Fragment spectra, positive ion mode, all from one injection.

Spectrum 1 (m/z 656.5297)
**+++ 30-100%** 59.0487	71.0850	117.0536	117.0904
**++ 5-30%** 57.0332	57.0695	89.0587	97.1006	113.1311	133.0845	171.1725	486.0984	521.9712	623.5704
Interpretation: Ion C34H74NO10+, likely [M+NH4]+ of C34H70O10; structure open. Class: Organooxygen compounds. Estimated probability 0.79. Elutes at 10.9 min.
Peak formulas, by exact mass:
57.0332 C3H5O+
57.0695 C4H9+
59.0487 C3H7O+
71.0850 C5H11+
97.1006 C7H13+
113.1311 C8H17+
117.0536 C5H9O3+
117.0904 C6H13O2+

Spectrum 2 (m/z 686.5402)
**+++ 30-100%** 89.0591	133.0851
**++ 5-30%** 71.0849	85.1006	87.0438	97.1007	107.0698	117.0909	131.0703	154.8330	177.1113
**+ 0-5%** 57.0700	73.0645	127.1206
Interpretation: Tentatively CCCCCCCCCCCCCCCOCCOCCOCCOCCOCCOCCOCCOCCOCCOCCO or a related isomer (C35H72O11, [M+NH4]+). Class: Organooxygen compounds. Estimated probability 0.52. Elutes at 10.9 min.
Peak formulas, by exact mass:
57.0700 C4H9+
71.0849 C5H11+
73.0645 C4H9O+
85.1006 C6H13+
87.0438 C4H7O2+
89.0591 C4H9O2+
97.1007 C7H13+
107.0698 C4H11O3+
117.0909 C6H13O2+
131.0703 C6H11O3+
133.0851 C6H13O3+
177.1113 C8H17O4+
Possible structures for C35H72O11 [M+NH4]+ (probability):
CCCCCCCCCCCCCCCOCCOCCOCCOCCOCCOCCOCCOCCOCCOCCO 40%
something else 60%

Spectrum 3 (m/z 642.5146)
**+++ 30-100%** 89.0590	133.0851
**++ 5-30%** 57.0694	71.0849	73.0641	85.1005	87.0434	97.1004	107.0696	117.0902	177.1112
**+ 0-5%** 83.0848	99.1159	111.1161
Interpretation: Tentatively CCCCCCCCCCCCCCCOCCOCCOCCOCCOCCOCCOCCOCCOCCO or a related isomer (C33H68O10, [M+NH4]+). Class: Organooxygen compounds. Estimated probability 0.57. Elutes at 10.9 min.
Peak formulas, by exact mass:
57.0694 C4H9+
71.0849 C5H11+
73.0641 C4H9O+
85.1005 C6H13+
87.0434 C4H7O2+
89.0590 C4H9O2+
97.1004 C7H13+
107.0696 C4H11O3+
111.1161 C8H15+
117.0902 C6H13O2+
133.0851 C6H13O3+
177.1112 C8H17O4+
Possible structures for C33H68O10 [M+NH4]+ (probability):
CCCCCCCCCCCCCCCOCCOCCOCCOCCOCCOCCOCCOCCOCCO 57%
something else 43%

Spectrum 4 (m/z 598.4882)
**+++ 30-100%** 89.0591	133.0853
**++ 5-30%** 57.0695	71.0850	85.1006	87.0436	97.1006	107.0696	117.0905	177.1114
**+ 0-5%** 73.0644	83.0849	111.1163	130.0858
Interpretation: Tentatively CCCCCCCCCCCCCCCOCCOCCOCCOCCOCCOCCOCCOCCO or a related isomer (C31H64O9, [M+NH4]+). Class: Organooxygen compounds. Estimated probability 0.63. Elutes at 10.9 min.
Peak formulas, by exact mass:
57.0695 C4H9+
71.0850 C5H11+
73.0644 C4H9O+
83.0849 C6H11+
85.1006 C6H13+
87.0436 C4H7O2+
97.1006 C7H13+
107.0696 C4H11O3+
111.1163 C8H15+
117.0905 C6H13O2+
Possible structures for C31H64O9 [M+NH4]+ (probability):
CCCCCCCCCCCCCCCOCCOCCOCCOCCOCCOCCOCCOCCO 63%
something else 37%

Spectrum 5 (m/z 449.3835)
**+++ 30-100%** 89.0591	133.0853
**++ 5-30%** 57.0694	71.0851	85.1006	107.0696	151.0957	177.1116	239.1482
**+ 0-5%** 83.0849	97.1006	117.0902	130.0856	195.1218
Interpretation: Tentatively CCCCCCCCCCCCCCCOCCOCCOCCOCCOCCO or a related isomer (C25H52O6, [M+H]+). Class: Organooxygen compounds. Estimated probability 0.62. Elutes at 11.0 min.
Peak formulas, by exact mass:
57.0694 C4H9+
71.0851 C5H11+
85.1006 C6H13+
97.1006 C7H13+
107.0696 C4H11O3+
151.0957 C6H15O4+
195.1218 C8H19O5+
239.1482 C10H23O6+
Possible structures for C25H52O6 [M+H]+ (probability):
CCCCCCCCCCCCCCCOCCOCCOCCOCCOCCO 62%
something else 38%

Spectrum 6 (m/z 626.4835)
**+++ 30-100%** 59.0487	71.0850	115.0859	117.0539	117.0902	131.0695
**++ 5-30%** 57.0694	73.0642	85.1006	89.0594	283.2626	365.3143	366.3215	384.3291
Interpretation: Ion C32H68NO10+, likely [M+NH4]+ of C32H64O10; structure open. Estimated probability 0.84. Elutes at 11.0 min.
Peak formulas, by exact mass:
57.0694 C4H9+
59.0487 C3H7O+
71.0850 C5H11+
73.0642 C4H9O+
85.1006 C6H13+
89.0594 C4H9O2+
117.0539 C5H9O3+
117.0902 C6H13O2+
131.0695 C6H11O3+
283.2626 C18H35O2+

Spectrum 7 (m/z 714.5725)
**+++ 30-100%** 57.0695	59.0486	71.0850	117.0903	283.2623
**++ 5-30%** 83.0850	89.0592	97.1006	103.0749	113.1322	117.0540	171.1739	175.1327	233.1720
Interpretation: Ion C37H80NO11+, likely [M+NH4]+ of C37H76O11; structure open. Class: Organooxygen compounds. Estimated probability 0.71. Elutes at 11.0 min.
Peak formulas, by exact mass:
57.0695 C4H9+
59.0486 C3H7O+
71.0850 C5H11+
83.0850 C6H11+
97.1006 C7H13+
103.0749 C5H11O2+
113.1322 C8H17+
117.0540 C5H9O3+
117.0903 C6H13O2+
171.1739 C11H23O+
175.1327 C9H19O3+
283.2623 C18H35O2+

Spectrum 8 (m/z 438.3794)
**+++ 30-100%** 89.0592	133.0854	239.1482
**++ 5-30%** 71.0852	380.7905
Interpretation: Best ion formula, uncertain: C23H52NO6+. This scan alone may not settle the call. Estimated probability 0.71. Elutes at 11.2 min.
Peak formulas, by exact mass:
71.0852 C5H11+
239.1482 C10H23O6+ loss of C13H29N
Possible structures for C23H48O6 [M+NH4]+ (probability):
2-[2-[2-[2-(2-tridecoxyethoxy)ethoxy]ethoxy]ethoxy]ethanol, CCCCCCCCCCCCCOCCOCCOCCOCCOCCO 24%
CCCCCCCCC(CCCC)OCCOCCOCCOCCOCCO 4%
something else 72%

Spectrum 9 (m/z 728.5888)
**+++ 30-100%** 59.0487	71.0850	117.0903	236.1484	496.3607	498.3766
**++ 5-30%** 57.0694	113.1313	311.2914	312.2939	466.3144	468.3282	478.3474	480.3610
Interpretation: The ion is C38H82NO11+. Class: Organooxygen compounds. This scan alone may not settle the call. Estimated probability 0.93. Elutes at 11.3 min.
Peak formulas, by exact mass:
57.0694 C4H9+
59.0487 C3H7O+
71.0850 C5H11+
113.1313 C8H17+
117.0903 C6H13O2+
236.1484 C10H22NO5+

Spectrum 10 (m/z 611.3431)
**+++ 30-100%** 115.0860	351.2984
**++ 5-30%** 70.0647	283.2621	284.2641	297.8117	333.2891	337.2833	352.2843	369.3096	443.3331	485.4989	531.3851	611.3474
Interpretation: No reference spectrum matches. No formula scored well. Mass differences fit SO3 to 531.3851. Low-mass fragments fit 115.0860 C5H11N2O+, 70.0647 C4H8N+. Possible markers: 70.0647 (proline immonium). Elutes at 11.5 min.

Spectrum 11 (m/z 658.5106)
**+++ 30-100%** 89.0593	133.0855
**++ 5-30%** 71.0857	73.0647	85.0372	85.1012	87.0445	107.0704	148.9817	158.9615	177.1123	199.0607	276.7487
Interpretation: Tentatively C13-Alcohol-10-ethoxylate, CCCCCCCCCCCCCOCCOCCOCCOCCOCCOCCOCCOCCOCCOCCO or a related isomer (C33H68O11, [M+NH4]+). Class: Organooxygen compounds. Estimated probability 0.52. Elutes at 11.6 min.
Peak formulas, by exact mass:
71.0857 C5H11+
73.0647 C4H9O+
85.1012 C6H13+
87.0445 C4H7O2+
89.0593 C4H9O2+
107.0704 C4H11O3+
133.0855 C6H13O3+
Possible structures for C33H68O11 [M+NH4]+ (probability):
C13-Alcohol-10-ethoxylate, CCCCCCCCCCCCCOCCOCCOCCOCCOCCOCCOCCOCCOCCOCCO 20%
CC(C)CCCCCCCCCCOCCOCCOCCOCCOCCOCCOCCOCCOCCOCCO 4%
something else 76%

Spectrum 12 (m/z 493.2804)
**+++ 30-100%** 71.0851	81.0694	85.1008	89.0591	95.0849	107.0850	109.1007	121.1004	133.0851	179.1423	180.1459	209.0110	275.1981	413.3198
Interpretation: Ion C22H46NaO8S+, likely [M+Na]+ of C22H46O8S; structure open. This scan alone may not settle the call. Estimated probability 0.85. Elutes at 11.8 min.
Peak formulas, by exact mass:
71.0851 C5H11+
81.0694 C6H9+
85.1008 C6H13+
89.0591 C4H9O2+
95.0849 C7H11+
107.0850 C8H11+
109.1007 C8H13+
121.1004 C9H13+
133.0851 C6H13O3+
179.1423 C12H19O+
209.0110 C6H9O6S+

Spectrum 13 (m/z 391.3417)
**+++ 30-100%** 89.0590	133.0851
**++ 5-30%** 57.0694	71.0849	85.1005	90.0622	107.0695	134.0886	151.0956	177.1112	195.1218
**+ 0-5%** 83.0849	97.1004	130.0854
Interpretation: Tentatively 2-[2-[2-(2-tetradecoxyethoxy)ethoxy]ethoxy]ethanol, CCCCCCCCCCCCCCOCCOCCOCCOCCO or a related isomer (C22H46O5, [M+H]+). Class: Organooxygen compounds. Estimated probability 0.64. Elutes at 12.0 min.
Peak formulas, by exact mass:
57.0694 C4H9+
71.0849 C5H11+
85.1005 C6H13+
107.0695 C4H11O3+
151.0956 C6H15O4+
195.1218 C8H19O5+ loss of C14H28
Possible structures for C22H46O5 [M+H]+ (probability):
2-[2-[2-(2-tetradecoxyethoxy)ethoxy]ethoxy]ethanol, CCCCCCCCCCCCCCOCCOCCOCCOCCO 64%
something else 36%

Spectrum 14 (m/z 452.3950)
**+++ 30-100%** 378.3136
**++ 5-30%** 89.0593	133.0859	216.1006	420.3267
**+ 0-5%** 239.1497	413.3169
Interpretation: Best ion formula, uncertain: C24H54NO6+. This scan alone may not settle the call. Elutes at 12.1 min.

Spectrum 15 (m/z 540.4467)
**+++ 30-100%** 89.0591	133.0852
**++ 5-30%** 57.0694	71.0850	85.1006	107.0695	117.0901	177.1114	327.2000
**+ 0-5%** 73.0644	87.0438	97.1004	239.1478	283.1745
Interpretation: Tentatively CCCCCCCCCCCCCCOCCOCCOCCOCCOCCOCCOCCO or a related isomer (C28H58O8, [M+NH4]+). Class: Organooxygen compounds. Estimated probability 0.52. Elutes at 12.1 min.
Peak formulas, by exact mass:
57.0694 C4H9+
71.0850 C5H11+
73.0644 C4H9O+
85.1006 C6H13+
97.1004 C7H13+
107.0695 C4H11O3+
117.0901 C6H13O2+
327.2000 C14H31O8+
Possible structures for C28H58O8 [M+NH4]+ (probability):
CCCCCCCCCCCCCCOCCOCCOCCOCCOCCOCCOCCO 33%
something else 67%

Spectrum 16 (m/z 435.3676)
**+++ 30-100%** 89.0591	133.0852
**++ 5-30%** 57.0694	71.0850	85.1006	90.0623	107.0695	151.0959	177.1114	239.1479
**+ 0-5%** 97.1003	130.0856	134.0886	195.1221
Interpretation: Tentatively CCCCCCCCCCCCCCOCCOCCOCCOCCOCCO or a related isomer (C24H50O6, [M+H]+). Class: Organooxygen compounds. Estimated probability 0.53. Elutes at 12.1 min.
Peak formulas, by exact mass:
57.0694 C4H9+
71.0850 C5H11+
85.1006 C6H13+
107.0695 C4H11O3+
151.0959 C6H15O4+
195.1221 C8H19O5+
239.1479 C10H23O6+ loss of C14H28
Possible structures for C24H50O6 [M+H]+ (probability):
CCCCCCCCCCCCCCOCCOCCOCCOCCOCCO 53%
something else 47%

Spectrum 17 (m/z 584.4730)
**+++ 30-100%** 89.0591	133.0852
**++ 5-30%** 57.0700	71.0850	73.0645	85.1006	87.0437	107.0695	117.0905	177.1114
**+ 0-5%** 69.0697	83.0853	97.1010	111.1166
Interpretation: Tentatively CCCCCCCCCCCCCCOCCOCCOCCOCCOCCOCCOCCOCCO or a related isomer (C30H62O9, [M+NH4]+). Class: Organooxygen compounds. Estimated probability 0.53. Elutes at 12.1 min.
Peak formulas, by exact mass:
57.0700 C4H9+
69.0697 C5H9+
71.0850 C5H11+
73.0645 C4H9O+
83.0853 C6H11+
85.1006 C6H13+
87.0437 C4H7O2+
89.0591 C4H9O2+
97.1010 C7H13+
107.0695 C4H11O3+
117.0905 C6H13O2+
133.0852 C6H13O3+
177.1114 C8H17O4+
Possible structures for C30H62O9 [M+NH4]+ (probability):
CCCCCCCCCCCCCCOCCOCCOCCOCCOCCOCCOCCOCCO 35%
something else 65%

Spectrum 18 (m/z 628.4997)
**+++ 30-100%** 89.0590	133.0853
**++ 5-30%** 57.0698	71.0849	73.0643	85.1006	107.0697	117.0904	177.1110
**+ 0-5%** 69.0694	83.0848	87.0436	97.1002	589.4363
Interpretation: Ion C32H70NO10+, likely [M+NH4]+ of C32H66O10; structure open. Class: Organooxygen compounds. Estimated probability 0.96. Elutes at 12.2 min.
Peak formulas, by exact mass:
57.0698 C4H9+
71.0849 C5H11+
73.0643 C4H9O+
83.0848 C6H11+
85.1006 C6H13+
87.0436 C4H7O2+
89.0590 C4H9O2+
97.1002 C7H13+
107.0697 C4H11O3+
117.0904 C6H13O2+
133.0853 C6H13O3+
177.1110 C8H17O4+
Possible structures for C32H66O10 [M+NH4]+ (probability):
CCCCCCCCCCCCCCOCCOCCOCCOCCOCCOCCOCCOCCOCCO 30%
something else 70%

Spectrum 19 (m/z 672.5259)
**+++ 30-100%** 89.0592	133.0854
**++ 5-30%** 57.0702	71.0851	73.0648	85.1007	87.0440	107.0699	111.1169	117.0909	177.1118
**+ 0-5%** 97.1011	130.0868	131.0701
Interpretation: Tentatively CCCCCCCCCCCCCCOCCOCCOCCOCCOCCOCCOCCOCCOCCOCCO or a related isomer (C34H70O11, [M+NH4]+). Class: Organooxygen compounds. Estimated probability 0.53. Elutes at 12.3 min.
Peak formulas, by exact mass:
57.0702 C4H9+
71.0851 C5H11+
73.0648 C4H9O+
85.1007 C6H13+
87.0440 C4H7O2+
89.0592 C4H9O2+
97.1011 C7H13+
107.0699 C4H11O3+
111.1169 C8H15+
117.0909 C6H13O2+
131.0701 C6H11O3+
133.0854 C6H13O3+
177.1118 C8H17O4+
Possible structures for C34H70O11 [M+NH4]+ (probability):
CCCCCCCCCCCCCCOCCOCCOCCOCCOCCOCCOCCOCCOCCOCCO 35%
something else 65%

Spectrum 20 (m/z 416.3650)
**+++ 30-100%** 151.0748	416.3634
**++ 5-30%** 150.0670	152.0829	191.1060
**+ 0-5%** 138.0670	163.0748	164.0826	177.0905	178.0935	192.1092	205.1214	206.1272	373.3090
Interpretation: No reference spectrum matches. Tentative formulas, best first: C24H51NO2P+ (89% of fragment height). Low-mass fragments fit 151.0748 C9H11O2+. Elutes at 12.7 min.

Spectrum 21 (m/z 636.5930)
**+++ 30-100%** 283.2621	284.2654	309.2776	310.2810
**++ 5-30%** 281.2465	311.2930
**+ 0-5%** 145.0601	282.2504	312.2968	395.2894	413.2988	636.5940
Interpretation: Ion C40H78NO4+, likely [M]+ of C40H78NO4; structure open. Class: Fatty Acyls. Estimated probability 0.87. Elutes at 12.8 min.
Peak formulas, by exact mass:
281.2465 C18H33O2+
283.2621 C18H35O2+
309.2776 C20H37O2+
311.2930 C20H39O2+
636.5940 C40H78NO4+ precursor
Possible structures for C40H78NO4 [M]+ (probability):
CCCCCCCCC=CCCCCCCCC(=O)OCC[N+](C)(C)CCOC(=O)CCCCCCCCCCCCCCC (in silico) 21%
something else 79%

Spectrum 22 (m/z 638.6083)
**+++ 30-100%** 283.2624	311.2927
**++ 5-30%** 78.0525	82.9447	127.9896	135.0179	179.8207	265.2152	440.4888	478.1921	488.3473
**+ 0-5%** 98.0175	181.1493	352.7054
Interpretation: Best ion formula, uncertain: C40H80NO4+. Estimated probability 0.70. Elutes at 13.1 min.
Peak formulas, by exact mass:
265.2152 C17H29O2+
283.2624 C18H35O2+
311.2927 C20H39O2+

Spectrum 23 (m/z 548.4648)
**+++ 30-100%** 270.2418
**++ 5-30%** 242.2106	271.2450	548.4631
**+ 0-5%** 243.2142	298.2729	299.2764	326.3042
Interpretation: Ion C32H63NNaO4+, likely [M+Na]+ of C32H63NO4; structure open. Class: Fatty Acyls. This ion alone may not settle the call. Estimated probability 0.82. Elutes at 13.2 min.
Peak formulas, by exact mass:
242.2106 C14H28NO2+
270.2418 C16H32NO2+
548.4631 C32H63NNaO4+ precursor

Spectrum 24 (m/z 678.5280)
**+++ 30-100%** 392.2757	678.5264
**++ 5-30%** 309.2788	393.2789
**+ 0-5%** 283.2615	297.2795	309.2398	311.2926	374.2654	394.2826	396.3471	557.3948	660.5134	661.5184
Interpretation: Ion C38H73NNaO7+, likely [M+Na]+ of C38H73NO7; structure open. Estimated probability 0.77. Elutes at 13.5 min.
Peak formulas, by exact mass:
392.2757 C21H39NNaO4+
678.5264 C38H73NNaO7+ precursor

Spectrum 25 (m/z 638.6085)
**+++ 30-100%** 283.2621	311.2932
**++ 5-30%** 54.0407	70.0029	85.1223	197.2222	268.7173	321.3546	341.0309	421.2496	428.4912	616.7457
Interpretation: The ion is C40H80NO4+. This scan alone may not settle the call. Estimated probability 0.91. Elutes at 13.8 min.
Peak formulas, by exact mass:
283.2621 C18H35O2+
311.2932 C20H39O2+

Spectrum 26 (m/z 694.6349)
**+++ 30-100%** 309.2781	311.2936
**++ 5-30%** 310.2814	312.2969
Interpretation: Best ion formula, uncertain: C43H84NO5+. Estimated probability 0.59. Elutes at 13.8 min.
Peak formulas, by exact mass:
309.2781 C20H37O2+
311.2936 C20H39O2+
Possible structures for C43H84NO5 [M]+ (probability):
CCCCCCCCC=CCCCCCCCC(=O)OCC[N+](C)(CCO)CCOC(=O)CCCCCCCCCCCCCCCCC 48%
something else 52%

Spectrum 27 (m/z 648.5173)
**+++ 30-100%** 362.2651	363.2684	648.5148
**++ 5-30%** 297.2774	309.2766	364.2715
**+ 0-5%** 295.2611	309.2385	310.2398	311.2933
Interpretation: Best ion formula, uncertain: C37H71NNaO6+. Estimated probability 0.52. Elutes at 13.9 min.
Peak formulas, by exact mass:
297.2774 C19H37O2+
309.2766 C20H37O2+
362.2651 C20H37NNaO3+
648.5148 C37H71NNaO6+ precursor

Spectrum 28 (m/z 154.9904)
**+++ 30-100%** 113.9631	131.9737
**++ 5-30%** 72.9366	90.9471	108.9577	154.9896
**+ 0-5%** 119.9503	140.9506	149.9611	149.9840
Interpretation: Reads as inorganic or metal-containing ion. Estimated probability 0.80. Elutes at 14.0 min.

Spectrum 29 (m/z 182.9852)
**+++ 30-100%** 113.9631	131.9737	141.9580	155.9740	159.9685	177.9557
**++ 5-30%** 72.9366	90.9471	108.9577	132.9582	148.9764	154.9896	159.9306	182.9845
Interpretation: Reads as inorganic or metal-containing ion. Estimated probability 0.80. Elutes at 14.0 min.

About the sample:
Source given for the study: environmental samples
MS platform: LTQ Orbitrap Elite
Study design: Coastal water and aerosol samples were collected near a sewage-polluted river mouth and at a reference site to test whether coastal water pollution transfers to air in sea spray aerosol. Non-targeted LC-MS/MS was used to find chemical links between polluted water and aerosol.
Run details: material: seawater or river water, PPL solid-phase extract
Data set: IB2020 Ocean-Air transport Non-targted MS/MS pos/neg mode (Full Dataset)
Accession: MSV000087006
